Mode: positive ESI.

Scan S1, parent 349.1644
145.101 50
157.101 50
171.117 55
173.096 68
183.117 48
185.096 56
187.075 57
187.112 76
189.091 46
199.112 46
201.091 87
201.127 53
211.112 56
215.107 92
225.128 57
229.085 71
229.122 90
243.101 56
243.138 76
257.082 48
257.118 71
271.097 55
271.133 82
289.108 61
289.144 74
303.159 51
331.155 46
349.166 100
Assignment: Likely formula C19H24O6 ([M+H]+, ion C19H25O6+). Retention time: 6.1 min.
Annotated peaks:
- 349.166: precursor
- 331.155: C19H23O5+ (H2O lost)
- 303.159: C18H23O4+ (CH2O2 lost)
- 289.144: C17H21O4+ (C2H4O2 lost)
- 289.108: C16H17O5+ (C3H8O lost)
- 271.133: C17H19O3+ (C2H6O3 lost)
- 271.097: C16H15O4+ (C3H10O2 lost)
- 257.118: C16H17O3+ (C3H8O3 lost)
- 243.138: C16H19O2+
- 243.101: C15H15O3+
- 229.122: C15H17O2+
- 225.128: C16H17O+
- 215.107: C14H15O2+
- 211.112: C15H15O+
- 201.127: C14H17O+
- 201.091: C13H13O2+
- 199.112: C14H15O+
- 189.091: C12H13O2+
- 187.112: C13H15O+
- 187.075: C12H11O2+
- 185.096: C13H13O+
- 183.117: C14H15+
- 173.096: C12H13O+
- 171.117: C13H15+
- 157.101: C12H13+
- 145.101: C11H13+

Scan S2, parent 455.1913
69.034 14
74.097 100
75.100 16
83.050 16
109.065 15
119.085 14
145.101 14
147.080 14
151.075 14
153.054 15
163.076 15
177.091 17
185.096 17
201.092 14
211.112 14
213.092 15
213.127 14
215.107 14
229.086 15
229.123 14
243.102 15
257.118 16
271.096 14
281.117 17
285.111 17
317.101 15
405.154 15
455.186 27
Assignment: Fragments with one fitting formula: 147.080 C10H11O+, 145.101 C11H13+, 119.085 C9H11+, 109.065 C7H9O+, 83.050 C5H7O+, 74.097 C4H12N+, 69.034 C4H5O+. No formula scored well. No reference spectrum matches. Retention time: 6.1 min.

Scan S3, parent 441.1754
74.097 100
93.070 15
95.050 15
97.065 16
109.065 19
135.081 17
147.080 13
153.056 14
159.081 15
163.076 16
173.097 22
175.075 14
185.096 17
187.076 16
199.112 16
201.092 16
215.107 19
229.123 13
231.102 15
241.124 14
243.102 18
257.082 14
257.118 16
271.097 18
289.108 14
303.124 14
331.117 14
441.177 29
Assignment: Likely formula C21H28O10 ([M+H]+, ion C21H29O10+). Retention time: 6.1 min.
Annotated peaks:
- 441.177: precursor
- 303.124: C17H19O5+
- 289.108: C16H17O5+
- 257.118: C16H17O3+
- 243.102: C15H15O3+
- 241.124: C16H17O2+
- 231.102: C14H15O3+
- 229.123: C15H17O2+
- 215.107: C14H15O2+
- 201.092: C13H13O2+
- 199.112: C14H15O+
- 187.076: C12H11O2+
- 185.096: C13H13O+
- 175.075: C11H11O2+
- 173.097: C12H13O+
- 163.076: C10H11O2+
- 159.081: C11H11O+
- 153.056: C8H9O3+
- 147.080: C10H11O+
- 135.081: C9H11O+
- 109.065: C7H9O+
- 97.065: C6H9O+
- 95.050: C6H7O+
- 93.070: C7H9+

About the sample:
Source given for the study: environmental samples
Mass spectrometer: Q Exactive HF
Preparation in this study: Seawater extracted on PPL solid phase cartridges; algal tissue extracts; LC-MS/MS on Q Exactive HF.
This injection: setting: kelp forest site 1; water position: Mid_water; extract: PPL solid phase extraction; material: seawater dissolved organic matter
Study: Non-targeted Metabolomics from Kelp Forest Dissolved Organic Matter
